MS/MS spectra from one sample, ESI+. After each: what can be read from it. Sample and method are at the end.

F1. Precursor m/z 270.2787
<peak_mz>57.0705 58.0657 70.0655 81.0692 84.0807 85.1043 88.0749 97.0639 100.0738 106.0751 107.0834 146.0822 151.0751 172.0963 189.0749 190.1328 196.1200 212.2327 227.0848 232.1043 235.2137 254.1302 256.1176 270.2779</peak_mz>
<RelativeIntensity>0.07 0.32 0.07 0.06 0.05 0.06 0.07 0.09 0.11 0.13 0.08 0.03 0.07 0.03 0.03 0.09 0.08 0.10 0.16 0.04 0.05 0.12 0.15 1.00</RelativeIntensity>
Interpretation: Best ion formula, uncertain: C17H36NO+. RT = 8.0 min

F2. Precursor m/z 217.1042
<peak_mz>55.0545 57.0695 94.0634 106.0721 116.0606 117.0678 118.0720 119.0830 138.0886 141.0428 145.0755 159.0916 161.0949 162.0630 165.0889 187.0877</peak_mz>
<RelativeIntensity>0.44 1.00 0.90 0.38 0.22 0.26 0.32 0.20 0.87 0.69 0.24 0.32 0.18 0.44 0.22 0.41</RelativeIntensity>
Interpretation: Fragments with one fitting formula: 57.0695 C4H9+, 55.0545 C4H7+. RT = 8.0 min

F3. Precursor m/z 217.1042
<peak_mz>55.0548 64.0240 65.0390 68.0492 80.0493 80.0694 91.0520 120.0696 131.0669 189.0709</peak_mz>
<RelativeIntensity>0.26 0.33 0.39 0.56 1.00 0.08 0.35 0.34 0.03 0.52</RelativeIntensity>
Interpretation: Fragments with one fitting formula: 80.0493 C5H6N+, 68.0492 C4H6N+, 65.0390 C5H5+, 55.0548 C4H7+. RT = 8.0 min

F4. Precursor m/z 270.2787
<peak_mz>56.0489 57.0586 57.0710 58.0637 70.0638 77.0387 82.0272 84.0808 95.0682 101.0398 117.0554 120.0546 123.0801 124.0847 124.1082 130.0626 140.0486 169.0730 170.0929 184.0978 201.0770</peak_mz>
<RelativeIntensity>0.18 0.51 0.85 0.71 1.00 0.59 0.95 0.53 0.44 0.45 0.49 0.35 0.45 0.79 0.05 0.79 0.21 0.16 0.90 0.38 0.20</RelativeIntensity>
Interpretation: Best ion formula, uncertain: C17H36NO+. A better scan would help confirm this. RT = 8.1 min

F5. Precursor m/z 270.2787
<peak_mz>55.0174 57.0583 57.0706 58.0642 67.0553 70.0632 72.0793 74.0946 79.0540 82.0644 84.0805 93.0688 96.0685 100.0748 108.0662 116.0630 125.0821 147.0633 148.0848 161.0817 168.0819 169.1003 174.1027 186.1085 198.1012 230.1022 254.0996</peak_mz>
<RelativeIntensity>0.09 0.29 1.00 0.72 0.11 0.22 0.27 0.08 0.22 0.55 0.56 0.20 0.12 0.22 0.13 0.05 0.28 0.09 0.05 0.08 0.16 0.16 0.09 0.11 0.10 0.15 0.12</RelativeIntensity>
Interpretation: C17H36NO+; most likely C17H35NO as [M+H]+. No structure assigned. RT = 8.1 min.
Fragment ions: 55.0174 = C3H3O+ | 57.0706 = C4H9+ | 58.0642 = C3H8N+ | 79.0540 = C6H7+ | 82.0644 = C5H8N+ | 84.0805 = C5H10N+ | 100.0748 = C5H10NO+

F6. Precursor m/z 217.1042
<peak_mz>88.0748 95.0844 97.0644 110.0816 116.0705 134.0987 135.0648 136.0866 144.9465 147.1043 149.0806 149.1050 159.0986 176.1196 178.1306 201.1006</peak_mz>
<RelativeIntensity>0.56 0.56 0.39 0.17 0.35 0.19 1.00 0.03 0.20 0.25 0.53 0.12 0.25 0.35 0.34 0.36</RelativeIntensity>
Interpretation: Fragments with one fitting formula: 88.0748 C4H10NO+. RT = 8.0 min

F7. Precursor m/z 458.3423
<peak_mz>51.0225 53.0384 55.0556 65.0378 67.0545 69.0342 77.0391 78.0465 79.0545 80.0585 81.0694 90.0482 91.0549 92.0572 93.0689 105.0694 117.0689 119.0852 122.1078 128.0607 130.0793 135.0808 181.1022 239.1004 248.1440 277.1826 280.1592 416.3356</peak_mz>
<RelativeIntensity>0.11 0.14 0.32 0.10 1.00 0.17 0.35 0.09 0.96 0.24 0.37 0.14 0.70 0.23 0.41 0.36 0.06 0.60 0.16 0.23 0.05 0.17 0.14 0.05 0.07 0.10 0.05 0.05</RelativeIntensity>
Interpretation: Fragments with one fitting formula: 135.0808 C9H11O+, 119.0852 C9H11+, 105.0694 C8H9+, 91.0549 C7H7+, 81.0694 C6H9+, 79.0545 C6H7+, 77.0391 C6H5+, 69.0342 C4H5O+, 67.0545 C5H7+, 65.0378 C5H5+, 53.0384 C4H5+, 51.0225 C4H3+. Commonly read as 91.0549 (benzyl or tropylium), though other structures fit. RT = 8.0 min

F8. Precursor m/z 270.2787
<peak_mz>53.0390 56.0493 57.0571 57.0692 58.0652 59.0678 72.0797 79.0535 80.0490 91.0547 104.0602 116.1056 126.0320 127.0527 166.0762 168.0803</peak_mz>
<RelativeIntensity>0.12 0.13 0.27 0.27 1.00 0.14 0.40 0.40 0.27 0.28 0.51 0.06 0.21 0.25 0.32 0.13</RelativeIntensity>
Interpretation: The ion is C17H36NO+. A better scan would help confirm this. RT = 8.0 min

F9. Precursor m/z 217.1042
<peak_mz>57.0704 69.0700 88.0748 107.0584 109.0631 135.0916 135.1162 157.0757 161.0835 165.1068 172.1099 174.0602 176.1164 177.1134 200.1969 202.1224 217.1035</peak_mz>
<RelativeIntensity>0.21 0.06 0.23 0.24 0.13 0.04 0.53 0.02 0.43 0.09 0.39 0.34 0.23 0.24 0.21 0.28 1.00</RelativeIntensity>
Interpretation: Fragments with one fitting formula: 135.0916 C8H11N2+, 88.0748 C4H10NO+, 57.0704 C4H9+. RT = 8.0 min

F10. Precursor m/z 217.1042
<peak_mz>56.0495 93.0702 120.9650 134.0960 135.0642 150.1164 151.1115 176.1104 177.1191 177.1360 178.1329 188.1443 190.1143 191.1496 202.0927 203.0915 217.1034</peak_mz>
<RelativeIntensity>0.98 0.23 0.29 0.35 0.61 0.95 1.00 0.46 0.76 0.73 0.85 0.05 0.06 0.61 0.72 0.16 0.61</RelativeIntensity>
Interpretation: Fragments with one fitting formula: 93.0702 C7H9+, 56.0495 C3H6N+. RT = 8.0 min

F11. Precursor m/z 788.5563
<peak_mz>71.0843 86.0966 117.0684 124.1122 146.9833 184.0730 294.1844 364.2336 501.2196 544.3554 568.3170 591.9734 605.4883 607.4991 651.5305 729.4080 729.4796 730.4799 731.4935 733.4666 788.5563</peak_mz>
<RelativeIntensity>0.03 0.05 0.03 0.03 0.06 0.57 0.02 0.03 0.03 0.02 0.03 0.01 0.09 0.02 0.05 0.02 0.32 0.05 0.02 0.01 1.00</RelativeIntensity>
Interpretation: Best ion formula, uncertain: C44H80NNaO7P+. RT = 8.0 min.
Fragment ions: 86.0966 = C5H12N+ | 124.1122 = C8H14N+ | 146.9833 = C4H4O4P+ | 729.4796 = C41H71NaO7P+ | 730.4799 = C40H70NNaO7P+ | 788.5563 = C44H80NNaO7P+ (precursor)

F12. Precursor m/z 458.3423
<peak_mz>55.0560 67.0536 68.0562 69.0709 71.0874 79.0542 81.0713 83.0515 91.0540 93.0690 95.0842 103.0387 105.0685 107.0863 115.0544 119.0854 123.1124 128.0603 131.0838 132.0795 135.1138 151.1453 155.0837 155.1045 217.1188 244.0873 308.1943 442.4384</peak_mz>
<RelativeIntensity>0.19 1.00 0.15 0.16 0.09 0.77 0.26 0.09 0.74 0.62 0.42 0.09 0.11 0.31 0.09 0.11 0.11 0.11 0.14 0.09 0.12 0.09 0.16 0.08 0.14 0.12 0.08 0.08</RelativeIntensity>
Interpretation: Best ion formula, uncertain: C32H44NO+. RT = 8.0 min.
Fragment ions: 67.0536 = C5H7+ | 79.0542 = C6H7+ | 91.0540 = C7H7+ | 93.0690 = C7H9+ | 107.0863 = C8H11+ | 115.0544 = C9H7+ | 119.0854 = C9H11+ | 244.0873 = C18H12O+•

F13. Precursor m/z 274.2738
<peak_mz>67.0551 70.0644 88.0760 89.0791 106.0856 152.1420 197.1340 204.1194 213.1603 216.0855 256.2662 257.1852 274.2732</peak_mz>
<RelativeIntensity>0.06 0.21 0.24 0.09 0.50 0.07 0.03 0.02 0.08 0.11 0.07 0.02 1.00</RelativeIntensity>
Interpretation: The ion is C16H36NO2+. RT = 8.0 min.
Chance of each structure: 0.30 Palmitic acid, CCCCCCCCCCCCCCCC(=O)O as [M+NH4]+ | 0.11 Lauryldiethanolamine, CCCCCCCCCCCCN(CCO)CCO as [M+H]+ | 0.59 none of these
Fragment ions: 67.0551 = C5H7+ | 70.0644 = C4H8N+ | 88.0760 = C4H10NO+ | 106.0856 = C4H12NO2+ | 274.2732 = C16H36NO2+ (precursor)

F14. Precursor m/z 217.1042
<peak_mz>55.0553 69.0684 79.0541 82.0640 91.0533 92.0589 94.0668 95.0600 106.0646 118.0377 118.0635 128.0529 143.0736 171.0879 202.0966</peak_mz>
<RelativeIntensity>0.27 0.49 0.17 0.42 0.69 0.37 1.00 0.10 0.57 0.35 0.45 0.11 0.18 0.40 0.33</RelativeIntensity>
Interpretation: Fragments with one fitting formula: 106.0646 C7H8N+, 95.0600 C5H7N2+, 91.0533 C7H7+, 79.0541 C6H7+. Commonly read as 91.0533 (benzyl or tropylium), though other structures fit. RT = 8.1 min

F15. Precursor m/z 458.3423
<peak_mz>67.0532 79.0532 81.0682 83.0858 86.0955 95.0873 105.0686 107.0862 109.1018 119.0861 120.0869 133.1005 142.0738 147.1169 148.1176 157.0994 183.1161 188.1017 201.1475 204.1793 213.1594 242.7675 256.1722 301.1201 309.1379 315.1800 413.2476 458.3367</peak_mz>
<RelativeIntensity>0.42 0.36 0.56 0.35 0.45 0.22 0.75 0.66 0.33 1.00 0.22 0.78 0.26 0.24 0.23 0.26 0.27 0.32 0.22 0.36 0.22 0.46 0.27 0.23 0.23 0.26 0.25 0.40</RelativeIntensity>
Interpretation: Fragments with one fitting formula: 147.1169 C11H15+, 133.1005 C10H13+, 119.0861 C9H11+, 109.1018 C8H13+, 107.0862 C8H11+, 86.0955 C5H12N+, 83.0858 C6H11+. Commonly read as 86.0955 (leucine or isoleucine immonium), though other structures fit. RT = 8.0 min

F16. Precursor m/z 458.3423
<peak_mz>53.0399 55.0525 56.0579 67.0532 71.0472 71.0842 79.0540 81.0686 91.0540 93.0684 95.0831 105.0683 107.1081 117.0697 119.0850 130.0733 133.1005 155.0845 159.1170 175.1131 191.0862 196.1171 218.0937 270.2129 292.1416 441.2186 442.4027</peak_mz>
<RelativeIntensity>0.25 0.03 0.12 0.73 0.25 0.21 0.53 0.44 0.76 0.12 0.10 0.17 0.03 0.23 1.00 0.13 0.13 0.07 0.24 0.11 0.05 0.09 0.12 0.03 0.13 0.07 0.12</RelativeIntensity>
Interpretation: Fragments with one fitting formula: 159.1170 C12H15+, 155.0845 C12H11+, 133.1005 C10H13+, 119.0850 C9H11+, 117.0697 C9H9+, 91.0540 C7H7+, 79.0540 C6H7+. Commonly read as 91.0540 (benzyl or tropylium), though other structures fit. RT = 8.0 min

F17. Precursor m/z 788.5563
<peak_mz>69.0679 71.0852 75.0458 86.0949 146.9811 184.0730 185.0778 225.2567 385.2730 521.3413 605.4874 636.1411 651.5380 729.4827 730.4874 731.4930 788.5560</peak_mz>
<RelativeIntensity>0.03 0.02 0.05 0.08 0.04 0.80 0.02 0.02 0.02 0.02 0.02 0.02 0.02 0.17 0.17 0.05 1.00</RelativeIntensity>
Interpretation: Best ion formula, uncertain: C44H80NNaO7P+. RT = 8.1 min.
Fragment ions: 146.9811 = C2H5NaO4P+ | 729.4827 = C41H71NaO7P+ | 730.4874 = C41H72NaO7P+• | 788.5560 = C44H80NNaO7P+ (precursor)

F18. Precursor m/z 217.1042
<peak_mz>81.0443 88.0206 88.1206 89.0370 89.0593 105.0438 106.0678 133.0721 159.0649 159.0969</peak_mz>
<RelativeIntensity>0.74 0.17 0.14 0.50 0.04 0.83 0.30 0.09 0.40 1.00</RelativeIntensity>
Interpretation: Fragments with one fitting formula: 105.0438 C6H5N2+, 81.0443 C4H5N2+. RT = 8.1 min

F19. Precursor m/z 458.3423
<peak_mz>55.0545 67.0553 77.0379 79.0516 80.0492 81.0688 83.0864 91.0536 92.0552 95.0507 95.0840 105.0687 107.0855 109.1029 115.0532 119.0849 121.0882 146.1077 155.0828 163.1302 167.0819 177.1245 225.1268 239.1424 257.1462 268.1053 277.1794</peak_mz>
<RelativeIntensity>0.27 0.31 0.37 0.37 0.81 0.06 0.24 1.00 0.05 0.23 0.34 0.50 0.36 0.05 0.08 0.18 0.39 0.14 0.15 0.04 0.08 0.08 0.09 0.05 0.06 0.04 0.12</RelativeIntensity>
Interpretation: Fragments with one fitting formula: 119.0849 C9H11+, 107.0855 C8H11+, 91.0536 C7H7+, 83.0864 C6H11+, 80.0492 C5H6N+, 77.0379 C6H5+, 55.0545 C4H7+. Commonly read as 91.0536 (benzyl or tropylium), though other structures fit. RT = 8.0 min

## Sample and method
Species: Tunicata
Instrument: 6545 Q-TOF LC/MS
Preparation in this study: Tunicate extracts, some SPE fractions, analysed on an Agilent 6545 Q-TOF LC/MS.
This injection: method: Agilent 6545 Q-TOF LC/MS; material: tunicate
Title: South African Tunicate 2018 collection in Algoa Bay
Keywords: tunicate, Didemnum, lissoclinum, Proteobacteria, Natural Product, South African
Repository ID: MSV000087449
